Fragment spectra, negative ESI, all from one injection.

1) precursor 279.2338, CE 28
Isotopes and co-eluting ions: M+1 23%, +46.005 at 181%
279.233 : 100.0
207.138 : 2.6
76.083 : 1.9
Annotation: Best ion formula, uncertain: C18H31O2-. A better scan would help confirm this. Elutes at 3.1 min.

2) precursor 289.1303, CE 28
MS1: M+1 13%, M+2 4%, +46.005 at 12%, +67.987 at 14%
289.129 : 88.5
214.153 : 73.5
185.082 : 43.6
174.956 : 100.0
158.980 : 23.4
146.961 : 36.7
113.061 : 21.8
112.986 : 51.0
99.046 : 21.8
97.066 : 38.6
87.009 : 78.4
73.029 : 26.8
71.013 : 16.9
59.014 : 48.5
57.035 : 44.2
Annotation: Best ion formula, uncertain: C13H21O7-. The call may need more than this one scan. Elutes at 3.1 min.
Fragment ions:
  m/z 57.035 C3H5O-
  m/z 59.014 C2H3O2-
  m/z 71.013 C3H3O2-
  m/z 73.029 C3H5O2-
  m/z 87.009 C3H3O3-
  m/z 97.066 C6H9O-
  m/z 99.046 C5H7O2-
  m/z 113.061 C6H9O2-
  m/z 185.082 C9H13O4-
  m/z 289.129 C13H21O7- precursor

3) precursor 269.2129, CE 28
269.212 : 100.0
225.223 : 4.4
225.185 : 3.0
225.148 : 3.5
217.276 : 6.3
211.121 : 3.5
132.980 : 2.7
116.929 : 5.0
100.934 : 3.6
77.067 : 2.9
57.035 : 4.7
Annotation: Best ion formula, uncertain: C16H29O3-. The spectrum may be mixed. Elutes at 3.1 min.

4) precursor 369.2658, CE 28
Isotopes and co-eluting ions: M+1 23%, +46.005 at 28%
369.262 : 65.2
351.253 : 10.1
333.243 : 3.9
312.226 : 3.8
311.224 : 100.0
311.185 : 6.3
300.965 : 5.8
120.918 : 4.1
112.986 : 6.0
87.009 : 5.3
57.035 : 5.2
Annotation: Candidate ion formulas, none certain: C21H37O5- 0.86; C22H33N4O- 0.14. Under C21H37O5-: fragment formulas: 311.224 C18H31O4-, 87.009 C3H3O3-, 57.035 C3H5O-. Elutes at 3.1 min.

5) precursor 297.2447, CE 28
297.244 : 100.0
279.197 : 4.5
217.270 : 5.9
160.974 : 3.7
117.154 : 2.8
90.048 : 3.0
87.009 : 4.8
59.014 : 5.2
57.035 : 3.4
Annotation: Ion formula C18H33O3-; adduct and structure open. A better scan would help confirm this. The spectrum may be mixed. Elutes at 3.1 min.

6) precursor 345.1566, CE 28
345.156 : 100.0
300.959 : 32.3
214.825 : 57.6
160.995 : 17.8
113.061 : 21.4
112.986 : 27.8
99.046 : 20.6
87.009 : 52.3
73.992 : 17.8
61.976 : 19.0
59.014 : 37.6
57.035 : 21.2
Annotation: Best ion formula, uncertain: C16H25O8-. The call may need more than this one scan. The spectrum may be mixed. Elutes at 3.1 min.

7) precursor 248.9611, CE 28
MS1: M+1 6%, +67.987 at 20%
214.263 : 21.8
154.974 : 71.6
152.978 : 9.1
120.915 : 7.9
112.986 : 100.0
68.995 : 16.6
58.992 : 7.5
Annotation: Reads as inorganic or metal-containing ion. Elutes at 3.1 min.

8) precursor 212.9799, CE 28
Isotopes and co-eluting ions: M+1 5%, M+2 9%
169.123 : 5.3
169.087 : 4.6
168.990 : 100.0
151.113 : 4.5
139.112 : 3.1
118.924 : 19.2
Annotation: [M-H]- of C4HF7O2; probably PFBA, O=C(O)C(F)(F)C(F)(F)C(F)(F)F or a near isomer. Elutes at 3.1 min.
Candidates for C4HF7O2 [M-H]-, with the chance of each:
  0.48 PFBA, O=C(O)C(F)(F)C(F)(F)C(F)(F)F
  0.52 something else
Fragment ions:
  m/z 168.990 C3F7-

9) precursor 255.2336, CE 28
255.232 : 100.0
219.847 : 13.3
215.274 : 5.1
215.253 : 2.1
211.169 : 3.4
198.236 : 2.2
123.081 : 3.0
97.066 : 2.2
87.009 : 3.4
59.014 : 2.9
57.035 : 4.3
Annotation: Ion formula C16H31O2-; adduct and structure open. The spectrum may be mixed. Elutes at 3.1 min.

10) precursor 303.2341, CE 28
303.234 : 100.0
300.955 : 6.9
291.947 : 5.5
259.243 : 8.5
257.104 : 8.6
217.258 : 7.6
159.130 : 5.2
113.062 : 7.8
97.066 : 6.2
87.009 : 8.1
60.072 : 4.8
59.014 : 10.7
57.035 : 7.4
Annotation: Best ion formula, uncertain: C20H31O2-. The spectrum may be mixed. Elutes at 3.1 min.

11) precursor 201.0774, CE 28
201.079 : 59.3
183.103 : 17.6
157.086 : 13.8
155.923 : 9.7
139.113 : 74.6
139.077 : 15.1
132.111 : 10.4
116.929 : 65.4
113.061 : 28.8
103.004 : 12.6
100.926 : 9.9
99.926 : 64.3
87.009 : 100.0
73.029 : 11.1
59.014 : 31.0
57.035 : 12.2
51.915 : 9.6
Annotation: Best ion formula, uncertain: C9H13O5-. The call may need more than this one scan. The spectrum may be mixed. Elutes at 3.2 min.

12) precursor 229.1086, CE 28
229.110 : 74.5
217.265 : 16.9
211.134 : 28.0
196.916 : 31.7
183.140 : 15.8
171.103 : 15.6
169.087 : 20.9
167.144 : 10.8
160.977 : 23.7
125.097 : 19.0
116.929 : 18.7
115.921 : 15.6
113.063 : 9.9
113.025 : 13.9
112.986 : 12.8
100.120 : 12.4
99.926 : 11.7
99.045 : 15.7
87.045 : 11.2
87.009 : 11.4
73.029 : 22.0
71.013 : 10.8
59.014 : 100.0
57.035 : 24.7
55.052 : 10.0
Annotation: Best ion formula, uncertain: C11H17O5-. The spectrum may be mixed. Elutes at 3.2 min.
Fragment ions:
  m/z 57.035 C3H5O-
  m/z 59.014 C2H3O2-
  m/z 71.013 C3H3O2-
  m/z 73.029 C3H5O2-
  m/z 87.009 C3H3O3-
  m/z 87.045 C4H7O2-
  m/z 99.045 C5H7O2-
  m/z 113.025 C5H5O3-
  m/z 125.097 C8H13O-
  m/z 169.087 C9H13O3-
  m/z 171.103 C9H15O3-
  m/z 229.110 C11H17O5- precursor

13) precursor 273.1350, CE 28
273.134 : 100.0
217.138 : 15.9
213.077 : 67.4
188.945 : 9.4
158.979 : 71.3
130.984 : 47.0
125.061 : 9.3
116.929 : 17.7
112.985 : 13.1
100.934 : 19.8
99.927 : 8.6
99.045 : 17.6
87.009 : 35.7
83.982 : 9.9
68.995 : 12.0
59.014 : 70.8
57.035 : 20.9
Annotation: Ion formula C13H21O6-; adduct and structure open. A better scan would help confirm this. The spectrum may be mixed. Elutes at 3.2 min.

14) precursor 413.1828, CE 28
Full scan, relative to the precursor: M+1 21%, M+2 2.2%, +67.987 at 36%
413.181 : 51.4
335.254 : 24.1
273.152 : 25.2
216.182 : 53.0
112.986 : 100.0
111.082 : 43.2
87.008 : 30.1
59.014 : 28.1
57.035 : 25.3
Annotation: Fragments with one fitting formula: 111.082 C7H11O-, 87.008 C3H3O3-, 59.014 C2H3O2-, 57.035 C3H5O-. Elutes at 3.2 min.

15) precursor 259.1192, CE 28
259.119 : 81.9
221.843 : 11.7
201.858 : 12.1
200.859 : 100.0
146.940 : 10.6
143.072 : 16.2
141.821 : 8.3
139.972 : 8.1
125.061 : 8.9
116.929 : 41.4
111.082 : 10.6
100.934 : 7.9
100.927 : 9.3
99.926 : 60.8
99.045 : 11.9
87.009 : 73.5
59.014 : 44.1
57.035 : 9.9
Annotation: Best ion formula, uncertain: C12H19O6-. The call may need more than this one scan. The spectrum may be mixed. Elutes at 3.2 min.

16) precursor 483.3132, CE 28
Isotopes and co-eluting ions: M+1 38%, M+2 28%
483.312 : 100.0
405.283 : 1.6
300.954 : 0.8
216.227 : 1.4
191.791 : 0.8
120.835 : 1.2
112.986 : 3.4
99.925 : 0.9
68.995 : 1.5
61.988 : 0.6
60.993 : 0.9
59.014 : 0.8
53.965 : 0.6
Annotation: Ion formula C30H43O5-; adduct and structure open. A better scan would help confirm this. Elutes at 3.2 min.

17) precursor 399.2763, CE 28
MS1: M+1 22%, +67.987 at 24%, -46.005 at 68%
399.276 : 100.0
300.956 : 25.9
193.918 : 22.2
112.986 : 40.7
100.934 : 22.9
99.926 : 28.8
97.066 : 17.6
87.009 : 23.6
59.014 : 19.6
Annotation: Best ion formula, uncertain: C22H39O6-. Another ion of the same compound would help confirm this. Elutes at 3.2 min.

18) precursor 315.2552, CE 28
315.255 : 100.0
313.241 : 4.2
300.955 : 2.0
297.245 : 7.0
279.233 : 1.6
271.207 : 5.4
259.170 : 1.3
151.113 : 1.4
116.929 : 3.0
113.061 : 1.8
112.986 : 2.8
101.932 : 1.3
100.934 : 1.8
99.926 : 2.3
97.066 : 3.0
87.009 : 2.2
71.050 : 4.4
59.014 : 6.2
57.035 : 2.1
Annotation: Likely formula C18H36O4 ([M-H]-, ion C18H35O4-). The spectrum may be mixed. Elutes at 3.2 min.

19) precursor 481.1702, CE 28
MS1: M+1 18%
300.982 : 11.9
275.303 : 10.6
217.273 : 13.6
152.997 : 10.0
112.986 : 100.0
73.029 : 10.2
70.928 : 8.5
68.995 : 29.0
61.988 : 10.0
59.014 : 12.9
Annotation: Fragments with one fitting formula: 73.029 C3H5O2-, 59.014 C2H3O2-. Elutes at 3.2 min.

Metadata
Sample origin: Mus musculus
Acquired on: Thermo Q Exactive HF hybrid Orbitrap
Medium: standard chow diet
Material: liver
Title: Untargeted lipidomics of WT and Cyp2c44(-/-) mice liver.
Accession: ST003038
